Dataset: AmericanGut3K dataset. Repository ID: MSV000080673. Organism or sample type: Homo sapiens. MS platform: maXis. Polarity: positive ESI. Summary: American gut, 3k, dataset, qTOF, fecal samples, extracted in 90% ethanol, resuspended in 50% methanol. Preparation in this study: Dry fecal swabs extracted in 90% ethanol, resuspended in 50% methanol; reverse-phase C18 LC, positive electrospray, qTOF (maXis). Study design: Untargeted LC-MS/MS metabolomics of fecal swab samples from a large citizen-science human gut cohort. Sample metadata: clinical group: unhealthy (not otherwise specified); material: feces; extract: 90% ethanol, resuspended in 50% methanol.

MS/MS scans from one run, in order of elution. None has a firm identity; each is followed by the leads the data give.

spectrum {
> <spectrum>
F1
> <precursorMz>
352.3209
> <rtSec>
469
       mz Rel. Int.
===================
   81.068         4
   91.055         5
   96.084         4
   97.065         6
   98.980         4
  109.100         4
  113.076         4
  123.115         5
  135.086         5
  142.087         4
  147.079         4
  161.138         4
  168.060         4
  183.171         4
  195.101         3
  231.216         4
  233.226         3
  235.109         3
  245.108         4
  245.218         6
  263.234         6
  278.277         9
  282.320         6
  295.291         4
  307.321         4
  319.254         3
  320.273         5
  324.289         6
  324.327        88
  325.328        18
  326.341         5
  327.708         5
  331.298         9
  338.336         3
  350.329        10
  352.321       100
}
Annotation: Best ion formula, uncertain: C22H42NO2+.

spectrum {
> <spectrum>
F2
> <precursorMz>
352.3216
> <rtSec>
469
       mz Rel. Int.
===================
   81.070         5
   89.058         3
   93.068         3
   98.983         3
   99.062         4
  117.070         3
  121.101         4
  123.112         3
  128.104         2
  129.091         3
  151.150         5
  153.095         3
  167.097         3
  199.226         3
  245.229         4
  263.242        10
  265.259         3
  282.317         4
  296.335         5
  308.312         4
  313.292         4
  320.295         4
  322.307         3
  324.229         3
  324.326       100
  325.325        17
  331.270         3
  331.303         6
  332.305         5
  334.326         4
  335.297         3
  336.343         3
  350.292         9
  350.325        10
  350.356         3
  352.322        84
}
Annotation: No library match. Candidate ion formulas, none certain: C22H42NO2+, score 0.35. Losses from the precursor: CO to 324.326.

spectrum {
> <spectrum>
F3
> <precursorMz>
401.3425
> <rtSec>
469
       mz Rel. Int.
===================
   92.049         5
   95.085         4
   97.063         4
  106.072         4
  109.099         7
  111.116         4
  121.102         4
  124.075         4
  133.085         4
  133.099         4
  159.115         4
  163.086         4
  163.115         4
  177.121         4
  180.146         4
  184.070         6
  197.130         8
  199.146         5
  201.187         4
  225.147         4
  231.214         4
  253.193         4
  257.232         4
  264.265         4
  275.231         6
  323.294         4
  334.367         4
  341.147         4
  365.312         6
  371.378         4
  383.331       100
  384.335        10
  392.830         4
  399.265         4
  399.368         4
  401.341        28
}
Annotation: Ion C27H45O2+, likely [M+H]+ of C27H44O2; structure open.
Peaks: 111.116 C8H15+; 323.294 C21H39O2+ (loss of C6H6); 383.331 C27H43O+ (loss of H2O); 401.341 C27H45O2+ precursor
Candidates for C27H44O2 [M+H]+, with the chance of each: alfacalcidol, C=C1C(=CC=C2CCCC3(C)C2CCC3C(C)CCCC(C)C)CC(O)CC1O: 0.25; cholesta-5,7-dien-3beta,25-diol, CC(CCCC(C)(C)O)C1CCC2C3=CC=C4CC(O)CCC4(C)C3CCC21C: 0.10; cholesta-5,7-dien-3beta,24S-diol, CC(C)C(O)CCC(C)C1CCC2C3=CC=C4CC(O)CCC4(C)C3CCC21C: 0.04; other: 0.61

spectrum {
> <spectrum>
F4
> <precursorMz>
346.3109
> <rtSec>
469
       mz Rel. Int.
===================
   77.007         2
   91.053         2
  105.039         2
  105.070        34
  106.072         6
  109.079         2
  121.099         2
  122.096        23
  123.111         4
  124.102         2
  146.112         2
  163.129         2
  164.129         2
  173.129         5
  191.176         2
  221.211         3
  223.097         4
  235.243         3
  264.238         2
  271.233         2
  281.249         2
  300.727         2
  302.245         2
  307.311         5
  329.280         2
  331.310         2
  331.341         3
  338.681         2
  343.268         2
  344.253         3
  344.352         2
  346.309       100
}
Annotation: [M+H]+ of C23H39NO; a weak lead is N-(2-phenylethyl)pentadecanamide, CCCCCCCCCCCCCCC(=O)NCCc1ccccc1 or something close to it.
Peaks: 91.053 C7H7+; 105.070 C8H9+; 122.096 C8H12N+; 346.309 C23H40NO+ precursor
Candidates for C23H39NO [M+H]+, with the chance of each: N-(2-phenylethyl)pentadecanamide, CCCCCCCCCCCCCCC(=O)NCCc1ccccc1: 0.06; other: 0.94

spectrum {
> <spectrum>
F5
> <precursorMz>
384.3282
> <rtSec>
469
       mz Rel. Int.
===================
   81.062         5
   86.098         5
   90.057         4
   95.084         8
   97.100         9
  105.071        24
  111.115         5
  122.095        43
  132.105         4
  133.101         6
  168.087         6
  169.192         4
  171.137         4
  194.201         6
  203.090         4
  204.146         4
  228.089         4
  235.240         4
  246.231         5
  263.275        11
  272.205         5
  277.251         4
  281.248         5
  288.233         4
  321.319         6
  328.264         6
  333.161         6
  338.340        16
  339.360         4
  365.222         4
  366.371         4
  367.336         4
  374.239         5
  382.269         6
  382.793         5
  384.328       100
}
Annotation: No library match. No formula scored well. Losses from the precursor: C4H8 to 328.264. Fragments with one fitting formula: 133.101 C10H13+.

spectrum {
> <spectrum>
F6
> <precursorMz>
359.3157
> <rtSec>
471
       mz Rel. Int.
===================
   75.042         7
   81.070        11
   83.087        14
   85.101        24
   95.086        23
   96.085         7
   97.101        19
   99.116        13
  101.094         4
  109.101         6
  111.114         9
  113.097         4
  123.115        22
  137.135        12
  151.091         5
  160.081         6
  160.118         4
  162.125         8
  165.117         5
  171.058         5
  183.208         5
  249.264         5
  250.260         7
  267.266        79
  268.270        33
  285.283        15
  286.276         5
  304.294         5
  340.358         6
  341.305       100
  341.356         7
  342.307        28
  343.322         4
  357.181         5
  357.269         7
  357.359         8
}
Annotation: The ion is C21H43O4+. A better scan would help confirm this.

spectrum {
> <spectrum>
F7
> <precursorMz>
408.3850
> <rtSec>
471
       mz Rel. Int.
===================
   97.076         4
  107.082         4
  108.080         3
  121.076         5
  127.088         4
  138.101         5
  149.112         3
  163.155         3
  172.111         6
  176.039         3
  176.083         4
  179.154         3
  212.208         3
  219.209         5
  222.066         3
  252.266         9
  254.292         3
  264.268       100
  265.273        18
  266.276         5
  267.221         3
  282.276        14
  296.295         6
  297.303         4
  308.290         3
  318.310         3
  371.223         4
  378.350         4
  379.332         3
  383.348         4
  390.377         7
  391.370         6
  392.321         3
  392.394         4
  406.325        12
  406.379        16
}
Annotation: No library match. Candidate ion formulas, none certain: C26H50NO2+, score 0.22. Fragments with one fitting formula: 172.111 C12H14N+, 121.076 C7H9N2+.

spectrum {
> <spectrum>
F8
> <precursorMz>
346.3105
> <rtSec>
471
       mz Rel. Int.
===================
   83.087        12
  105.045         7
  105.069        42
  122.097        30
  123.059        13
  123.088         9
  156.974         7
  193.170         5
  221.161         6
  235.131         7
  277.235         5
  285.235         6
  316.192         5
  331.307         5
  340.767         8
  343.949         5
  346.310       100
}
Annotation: Best ion formula, uncertain: C23H40NO+.

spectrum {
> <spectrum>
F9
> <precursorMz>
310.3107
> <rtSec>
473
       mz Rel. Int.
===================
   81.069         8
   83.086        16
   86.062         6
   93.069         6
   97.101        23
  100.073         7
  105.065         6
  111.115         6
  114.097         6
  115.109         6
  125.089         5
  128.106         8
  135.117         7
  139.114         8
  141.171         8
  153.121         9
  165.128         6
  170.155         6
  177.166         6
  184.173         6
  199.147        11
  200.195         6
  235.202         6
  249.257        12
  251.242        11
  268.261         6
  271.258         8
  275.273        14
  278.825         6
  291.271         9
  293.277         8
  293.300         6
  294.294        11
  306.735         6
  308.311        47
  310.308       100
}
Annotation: Best ion formula, uncertain: C20H40NO+.

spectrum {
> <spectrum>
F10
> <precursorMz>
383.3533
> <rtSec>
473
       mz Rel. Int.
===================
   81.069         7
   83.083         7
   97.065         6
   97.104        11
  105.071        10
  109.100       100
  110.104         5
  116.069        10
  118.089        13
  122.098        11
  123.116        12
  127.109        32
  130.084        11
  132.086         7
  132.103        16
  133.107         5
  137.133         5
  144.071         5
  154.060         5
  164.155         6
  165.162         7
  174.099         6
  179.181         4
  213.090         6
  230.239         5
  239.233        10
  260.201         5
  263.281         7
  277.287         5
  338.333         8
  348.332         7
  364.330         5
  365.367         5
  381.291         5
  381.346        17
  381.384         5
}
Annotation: Best ion formula, uncertain: C24H47O3+.

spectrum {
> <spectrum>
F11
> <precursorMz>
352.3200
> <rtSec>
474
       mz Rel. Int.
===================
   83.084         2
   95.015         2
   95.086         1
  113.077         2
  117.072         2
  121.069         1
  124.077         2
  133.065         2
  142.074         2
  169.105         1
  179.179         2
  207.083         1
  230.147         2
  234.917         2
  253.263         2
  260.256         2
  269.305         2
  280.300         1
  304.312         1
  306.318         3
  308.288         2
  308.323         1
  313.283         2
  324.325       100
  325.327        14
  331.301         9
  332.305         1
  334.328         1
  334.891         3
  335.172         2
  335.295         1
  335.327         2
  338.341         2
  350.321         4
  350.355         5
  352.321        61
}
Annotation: Best ion formula, uncertain: C22H42NO2+.
Peaks: 324.325 C21H42NO+ (loss of CO); 352.321 C22H42NO2+ precursor

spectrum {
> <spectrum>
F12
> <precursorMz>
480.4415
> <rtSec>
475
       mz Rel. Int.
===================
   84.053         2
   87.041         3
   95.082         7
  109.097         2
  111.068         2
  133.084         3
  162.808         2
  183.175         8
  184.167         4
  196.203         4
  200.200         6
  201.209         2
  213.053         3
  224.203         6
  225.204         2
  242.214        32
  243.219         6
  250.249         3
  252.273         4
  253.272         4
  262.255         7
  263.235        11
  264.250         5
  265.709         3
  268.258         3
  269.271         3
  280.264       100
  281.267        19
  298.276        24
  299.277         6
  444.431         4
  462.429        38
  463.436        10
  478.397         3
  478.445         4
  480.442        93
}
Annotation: Best ion formula, uncertain: C30H58NO3+. Another ion of the same compound would help confirm this.

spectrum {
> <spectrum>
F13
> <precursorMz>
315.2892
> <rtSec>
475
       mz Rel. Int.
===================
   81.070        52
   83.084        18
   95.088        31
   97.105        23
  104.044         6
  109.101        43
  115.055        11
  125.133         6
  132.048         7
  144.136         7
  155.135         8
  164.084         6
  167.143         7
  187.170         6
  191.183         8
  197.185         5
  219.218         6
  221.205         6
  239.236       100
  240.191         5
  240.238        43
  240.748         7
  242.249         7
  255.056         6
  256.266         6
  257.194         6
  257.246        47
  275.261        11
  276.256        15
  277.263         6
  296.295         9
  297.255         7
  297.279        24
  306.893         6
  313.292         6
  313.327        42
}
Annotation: Ion C19H39O3+, likely [M+H]+ of C19H38O3; structure open.
Peaks: 81.070 C6H9+; 83.084 C6H11+; 109.101 C8H13+; 167.143 C11H19O+ (loss of C8H20O2); 239.236 C16H31O+ (loss of C3H8O2); 257.246 C16H33O2+ (loss of C3H6O); 297.279 C19H37O2+ (loss of H2O)
Candidates for C19H38O3 [M+H]+, with the chance of each: 2-hydroxypropyl hexadecanoate, CCCCCCCCCCCCCCCC(=O)OCC(C)O: 0.10; other: 0.90

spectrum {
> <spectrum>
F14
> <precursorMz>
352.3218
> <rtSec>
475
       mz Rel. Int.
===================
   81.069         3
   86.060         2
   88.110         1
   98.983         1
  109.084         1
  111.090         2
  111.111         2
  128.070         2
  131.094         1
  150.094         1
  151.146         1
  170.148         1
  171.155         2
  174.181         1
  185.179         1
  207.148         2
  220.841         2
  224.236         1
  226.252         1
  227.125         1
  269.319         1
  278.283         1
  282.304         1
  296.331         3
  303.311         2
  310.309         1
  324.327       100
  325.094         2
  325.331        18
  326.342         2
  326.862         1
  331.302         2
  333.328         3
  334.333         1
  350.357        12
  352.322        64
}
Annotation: Best ion formula, uncertain: C22H42NO2+. A better scan would help confirm this.

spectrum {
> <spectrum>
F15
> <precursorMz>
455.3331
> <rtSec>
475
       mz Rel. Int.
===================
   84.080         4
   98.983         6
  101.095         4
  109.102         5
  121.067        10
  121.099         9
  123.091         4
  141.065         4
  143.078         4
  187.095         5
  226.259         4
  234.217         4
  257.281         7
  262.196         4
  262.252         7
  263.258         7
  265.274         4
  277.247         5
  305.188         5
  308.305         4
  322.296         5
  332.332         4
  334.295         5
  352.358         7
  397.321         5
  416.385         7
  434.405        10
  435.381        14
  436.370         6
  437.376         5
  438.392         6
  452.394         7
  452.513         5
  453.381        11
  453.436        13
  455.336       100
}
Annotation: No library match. No formula scored well. Fragments with one fitting formula: 123.091 C7H11N2+, 84.080 C5H10N+.

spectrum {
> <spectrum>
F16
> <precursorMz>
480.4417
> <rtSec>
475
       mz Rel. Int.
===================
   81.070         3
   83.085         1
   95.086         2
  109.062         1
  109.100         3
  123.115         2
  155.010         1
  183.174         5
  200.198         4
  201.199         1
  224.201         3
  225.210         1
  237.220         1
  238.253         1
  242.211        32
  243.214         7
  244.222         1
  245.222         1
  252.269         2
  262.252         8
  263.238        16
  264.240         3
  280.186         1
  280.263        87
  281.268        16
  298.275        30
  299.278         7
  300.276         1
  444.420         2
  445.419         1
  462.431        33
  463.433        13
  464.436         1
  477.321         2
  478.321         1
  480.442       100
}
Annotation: Best ion formula, uncertain: C30H58NO3+. Another ion of the same compound would help confirm this.
Peaks: 183.174 C12H23O+; 242.211 C14H28NO2+; 262.252 C18H32N+; 280.263 C18H34NO+; 480.442 C30H58NO3+ precursor
